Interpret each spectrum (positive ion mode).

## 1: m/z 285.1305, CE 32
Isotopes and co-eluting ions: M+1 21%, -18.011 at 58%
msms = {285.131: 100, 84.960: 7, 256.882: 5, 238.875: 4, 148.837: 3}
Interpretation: Composition C12H22NaO6+; not identified further. This ion alone may not settle the call. tR 8.7 min.

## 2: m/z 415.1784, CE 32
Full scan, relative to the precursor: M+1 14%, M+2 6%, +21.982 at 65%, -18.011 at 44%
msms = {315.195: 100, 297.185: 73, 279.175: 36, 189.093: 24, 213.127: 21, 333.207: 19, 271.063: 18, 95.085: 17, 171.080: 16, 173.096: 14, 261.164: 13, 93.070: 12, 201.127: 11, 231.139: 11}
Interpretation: Likely formula C20H30O7S ([M+H]+, ion C20H31O7S+). This ion alone may not settle the call. tR 8.8 min.
Annotated peaks: 333.207: C20H29O4+ (loss of H2O3S); 315.195: C20H27O3+ (loss of H4O4S); 271.063: C12H15O5S+; 231.139: C15H19O2+; 213.127: C15H17O+; 201.127: C14H17O+; 173.096: C12H13O+; 171.080: C12H11O+; 95.085: C7H11+; 93.070: C7H9+

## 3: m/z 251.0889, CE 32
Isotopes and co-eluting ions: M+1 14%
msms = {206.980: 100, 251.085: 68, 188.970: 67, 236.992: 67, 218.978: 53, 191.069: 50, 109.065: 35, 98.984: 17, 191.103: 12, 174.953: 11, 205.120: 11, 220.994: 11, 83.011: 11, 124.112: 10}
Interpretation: Mass differences fit C2H4O2 to 191.069. By mass alone: 109.065 C7H9O+. tR 8.8 min.

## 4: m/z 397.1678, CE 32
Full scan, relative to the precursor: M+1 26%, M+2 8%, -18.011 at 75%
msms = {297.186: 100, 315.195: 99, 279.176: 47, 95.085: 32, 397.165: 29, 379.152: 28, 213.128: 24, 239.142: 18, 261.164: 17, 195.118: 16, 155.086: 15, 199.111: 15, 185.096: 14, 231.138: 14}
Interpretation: By mass alone: 155.086 C12H11+, 95.085 C7H11+. tR 8.8 min.

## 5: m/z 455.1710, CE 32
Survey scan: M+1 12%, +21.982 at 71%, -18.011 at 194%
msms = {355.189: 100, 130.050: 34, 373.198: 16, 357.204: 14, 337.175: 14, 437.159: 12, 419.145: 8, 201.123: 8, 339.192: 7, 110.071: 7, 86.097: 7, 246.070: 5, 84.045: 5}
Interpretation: Tentative composition C20H32NaO8S+. This ion alone may not settle the call. tR 8.8 min.
Annotated peaks: 373.198: C20H30NaO5+ (loss of H2O3S); 357.204: C20H30NaO4+ (loss of H2O4S)

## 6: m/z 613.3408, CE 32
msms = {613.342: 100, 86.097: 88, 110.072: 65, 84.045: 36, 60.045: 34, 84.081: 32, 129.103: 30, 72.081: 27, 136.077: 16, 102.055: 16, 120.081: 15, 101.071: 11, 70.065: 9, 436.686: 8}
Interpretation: By mass alone: 129.103 C6H13N2O+, 120.081 C8H10N+, 110.072 C5H8N3+, 102.055 C4H8NO2+, 101.071 C4H9N2O+, 86.097 C5H12N+, 84.081 C5H10N+, 84.045 C4H6NO+, 72.081 C4H10N+, 70.065 C4H8N+, 60.045 C2H6NO+. Commonly read as 120.081 (phenylalanine immonium), 110.072 (histidine immonium), 86.097 (leucine or isoleucine immonium), though other structures fit. Ranked ion formulas (unconfirmed): C24H49N6O12+ 0.11. The spectrum may be mixed. tR 8.8 min.

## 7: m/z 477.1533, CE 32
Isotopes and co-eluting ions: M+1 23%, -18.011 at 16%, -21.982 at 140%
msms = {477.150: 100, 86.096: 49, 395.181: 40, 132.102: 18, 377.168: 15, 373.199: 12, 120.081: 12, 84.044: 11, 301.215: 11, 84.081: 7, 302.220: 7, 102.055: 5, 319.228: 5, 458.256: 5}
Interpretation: By mass alone: 132.102 C6H14NO2+, 120.081 C8H10N+, 102.055 C4H8NO2+, 86.096 C5H12N+, 84.081 C5H10N+, 84.044 C4H6NO+. Commonly read as 120.081 (phenylalanine immonium), 86.096 (leucine or isoleucine immonium), 84.044 (glutamate or glutamine fragment), though other structures fit. tR 8.8 min.

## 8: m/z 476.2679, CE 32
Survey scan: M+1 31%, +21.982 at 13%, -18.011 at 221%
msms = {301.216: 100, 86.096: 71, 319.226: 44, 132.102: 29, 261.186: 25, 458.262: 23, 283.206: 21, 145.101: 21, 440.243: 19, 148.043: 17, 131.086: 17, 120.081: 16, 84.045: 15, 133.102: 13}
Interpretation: Tentative composition C23H42NO7S+. This ion alone may not settle the call. tR 8.8 min.
Annotated peaks: 319.226: C20H31O3+; 301.216: C20H29O2+; 283.206: C20H27O+; 148.043: C5H10NO2S+; 145.101: C11H13+; 133.102: C10H13+; 132.102: C6H14NO2+; 131.086: C10H11+; 120.081: C8H10N+; 86.096: C5H12N+; 84.045: C4H6NO+

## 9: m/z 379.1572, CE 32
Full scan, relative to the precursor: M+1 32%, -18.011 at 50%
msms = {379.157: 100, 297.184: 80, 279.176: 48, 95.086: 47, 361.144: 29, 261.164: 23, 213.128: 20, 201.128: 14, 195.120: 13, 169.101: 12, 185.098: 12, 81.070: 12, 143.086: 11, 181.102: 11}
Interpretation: By mass alone: 169.101 C13H13+, 143.086 C11H11+, 95.086 C7H11+, 81.070 C6H9+. tR 8.8 min.

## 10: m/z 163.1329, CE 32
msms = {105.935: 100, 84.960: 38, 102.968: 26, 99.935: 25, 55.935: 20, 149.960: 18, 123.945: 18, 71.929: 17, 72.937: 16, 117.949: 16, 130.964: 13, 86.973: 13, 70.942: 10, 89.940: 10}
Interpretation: Likely inorganic or metal-containing ion. The spectrum may be mixed. tR 8.8 min.

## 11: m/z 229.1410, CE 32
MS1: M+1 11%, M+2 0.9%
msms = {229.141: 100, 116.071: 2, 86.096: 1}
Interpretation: Likely inorganic or metal-containing ion. A better scan would help confirm this. tR 8.8 min.

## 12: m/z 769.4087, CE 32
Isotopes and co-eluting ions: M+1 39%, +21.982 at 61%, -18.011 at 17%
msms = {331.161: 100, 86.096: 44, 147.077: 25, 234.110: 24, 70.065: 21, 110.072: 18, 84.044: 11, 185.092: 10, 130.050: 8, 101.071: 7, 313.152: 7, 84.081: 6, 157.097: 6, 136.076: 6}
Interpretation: By mass alone: 157.097 C7H13N2O2+, 147.077 C5H11N2O3+, 136.076 C8H10NO+, 130.050 C5H8NO3+, 110.072 C5H8N3+, 101.071 C4H9N2O+, 86.096 C5H12N+, 84.081 C5H10N+, 84.044 C4H6NO+, 70.065 C4H8N+. Commonly read as 110.072 (histidine immonium), 86.096 (leucine or isoleucine immonium), 70.065 (proline immonium), though other structures fit. tR 8.8 min.

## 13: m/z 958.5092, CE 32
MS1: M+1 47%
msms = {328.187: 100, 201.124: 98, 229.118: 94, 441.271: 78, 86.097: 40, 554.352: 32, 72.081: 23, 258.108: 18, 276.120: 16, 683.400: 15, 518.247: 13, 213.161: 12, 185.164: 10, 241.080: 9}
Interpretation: By mass alone: 86.097 C5H12N+, 72.081 C4H10N+. Commonly read as 86.097 (leucine or isoleucine immonium), though other structures fit. tR 8.8 min.

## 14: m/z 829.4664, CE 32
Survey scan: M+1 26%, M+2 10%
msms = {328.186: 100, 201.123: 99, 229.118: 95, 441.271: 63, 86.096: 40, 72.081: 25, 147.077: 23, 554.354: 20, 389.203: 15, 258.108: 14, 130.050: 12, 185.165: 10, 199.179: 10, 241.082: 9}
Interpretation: By mass alone: 147.077 C5H11N2O3+, 130.050 C5H8NO3+, 86.096 C5H12N+, 72.081 C4H10N+. Commonly read as 86.096 (leucine or isoleucine immonium), though other structures fit. tR 8.9 min.

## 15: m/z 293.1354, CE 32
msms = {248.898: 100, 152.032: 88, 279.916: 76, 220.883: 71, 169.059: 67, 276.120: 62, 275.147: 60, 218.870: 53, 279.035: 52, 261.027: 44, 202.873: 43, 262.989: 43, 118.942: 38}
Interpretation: Likely inorganic or metal-containing ion. A better scan would help confirm this. The spectrum may be mixed. tR 8.9 min.

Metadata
Sample origin: Homo sapiens
MS platform: Thermo Q Exactive HF-X Orbitrap
Study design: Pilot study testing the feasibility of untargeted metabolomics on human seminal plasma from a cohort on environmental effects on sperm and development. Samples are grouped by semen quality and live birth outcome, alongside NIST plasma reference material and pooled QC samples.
Run details: birth outcome: Live birth; clinical group: low semen quality; material: seminal plasma; chromatography: Reversed phase; Acquity UPLC HSS T3 C18 (100 x 2.1mm, 1.8um)
Title: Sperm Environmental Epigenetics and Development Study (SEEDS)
